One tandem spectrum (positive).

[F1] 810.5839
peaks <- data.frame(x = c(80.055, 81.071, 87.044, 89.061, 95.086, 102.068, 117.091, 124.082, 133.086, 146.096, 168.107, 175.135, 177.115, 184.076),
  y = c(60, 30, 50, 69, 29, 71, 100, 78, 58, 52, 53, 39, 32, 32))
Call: Small ions: 146.096 C10H12N+, 133.086 C6H13O3+, 95.086 C7H11+, 87.044 C4H7O2+. Often a marker: 133.086 (polyethylene glycol unit); isomers are possible. Elutes at 363 s.

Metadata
Sample origin: Zea mays
Mass spectrometer: Q-Exactive
Preparation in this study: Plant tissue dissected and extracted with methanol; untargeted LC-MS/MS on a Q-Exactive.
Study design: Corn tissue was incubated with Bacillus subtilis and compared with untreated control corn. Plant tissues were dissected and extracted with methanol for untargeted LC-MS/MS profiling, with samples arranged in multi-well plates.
Treatment: untreated control
Material: corn plant tissue
Extract: methanol
Study: Corn-Bacillus Interaction V
